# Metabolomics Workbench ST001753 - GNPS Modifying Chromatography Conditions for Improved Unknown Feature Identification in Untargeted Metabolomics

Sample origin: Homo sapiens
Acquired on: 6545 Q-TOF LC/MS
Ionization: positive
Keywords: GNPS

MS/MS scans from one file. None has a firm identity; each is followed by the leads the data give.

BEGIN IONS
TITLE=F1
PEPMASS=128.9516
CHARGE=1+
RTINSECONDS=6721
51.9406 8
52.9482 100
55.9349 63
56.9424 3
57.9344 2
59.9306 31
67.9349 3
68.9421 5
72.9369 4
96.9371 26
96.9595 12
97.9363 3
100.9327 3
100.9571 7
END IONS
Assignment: Reads as inorganic or metal-containing ion. Estimated probability 0.80.

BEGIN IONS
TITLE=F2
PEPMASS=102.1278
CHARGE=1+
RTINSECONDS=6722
41.0392 8 C3H5+ loss of C3H11N
43.0546 4 C3H7+ loss of C3H9N
44.0498 22 C2H6N+ loss of C4H10
46.0282 9
46.0656 100 C2H8N+ loss of C4H8
52.9402 4
57.0692 4
58.0654 98 C3H8N+ loss of C3H8
60.0830 5
72.0813 40 C4H10N+ loss of C2H6
74.0966 99 C4H12N+ loss of C2H4
84.9339 2
86.0603 3
102.1277 88 C6H16N+ precursor
END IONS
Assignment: [M+H]+ of C6H15N, probably Triethylamine, CCN(CC)CC. Class: Organonitrogen compounds. Estimated probability 0.80.
Possible structures for C6H15N [M+H]+ (probability): Triethylamine, CCN(CC)CC 80%; other 20%

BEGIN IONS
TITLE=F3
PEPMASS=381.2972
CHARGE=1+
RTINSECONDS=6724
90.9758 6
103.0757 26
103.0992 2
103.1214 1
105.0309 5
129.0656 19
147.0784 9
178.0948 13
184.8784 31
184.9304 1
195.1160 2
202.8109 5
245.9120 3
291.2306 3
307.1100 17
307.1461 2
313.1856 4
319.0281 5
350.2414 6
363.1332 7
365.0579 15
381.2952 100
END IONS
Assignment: Fragments with one fitting formula: 129.0656 C5H9N2O2+, 103.0757 C5H11O2+. No confident formula. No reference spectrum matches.

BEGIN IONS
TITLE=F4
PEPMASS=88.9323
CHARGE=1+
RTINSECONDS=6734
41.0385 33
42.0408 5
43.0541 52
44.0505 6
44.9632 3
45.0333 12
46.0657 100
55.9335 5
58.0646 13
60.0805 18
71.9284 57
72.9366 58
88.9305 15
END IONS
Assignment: Likely iron adduct ion: FeHO2+. Estimated probability 0.97.

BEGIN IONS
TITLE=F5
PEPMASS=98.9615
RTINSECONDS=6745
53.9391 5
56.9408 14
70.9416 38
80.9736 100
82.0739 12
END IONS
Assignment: Reads as inorganic or metal-containing ion. Estimated probability 0.80.

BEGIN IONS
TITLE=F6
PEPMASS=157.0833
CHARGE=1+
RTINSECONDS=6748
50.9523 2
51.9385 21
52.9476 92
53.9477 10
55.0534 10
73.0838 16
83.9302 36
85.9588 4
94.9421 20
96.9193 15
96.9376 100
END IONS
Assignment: Reads as inorganic or metal-containing ion. Estimated probability 0.80.

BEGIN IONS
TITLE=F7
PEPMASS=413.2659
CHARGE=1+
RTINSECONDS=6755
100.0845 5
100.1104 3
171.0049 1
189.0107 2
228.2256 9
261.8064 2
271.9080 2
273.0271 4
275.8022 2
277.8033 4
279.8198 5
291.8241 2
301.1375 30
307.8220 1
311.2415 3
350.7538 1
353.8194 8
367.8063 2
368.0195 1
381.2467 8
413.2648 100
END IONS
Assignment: Ion formula probably C24H38NaO4+.

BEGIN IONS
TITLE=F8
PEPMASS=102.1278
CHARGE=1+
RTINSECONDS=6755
41.0385 13 C3H5+ loss of C3H11N
44.0496 16 C2H6N+ loss of C4H10
46.0651 51 C2H8N+ loss of C4H8
52.9405 3
56.0495 4
57.0696 14 C4H9+ loss of C2H7N
58.0653 100 C3H8N+ loss of C3H8
72.0806 24 C4H10N+ loss of C2H6
74.0962 37 C4H12N+ loss of C2H4
102.1274 75 C6H16N+ precursor
END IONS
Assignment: [M+H]+ of C6H15N, probably Triethylamine, CCN(CC)CC. Estimated probability 0.80.
Possible structures for C6H15N [M+H]+ (probability): Triethylamine, CCN(CC)CC 80%; other 20%
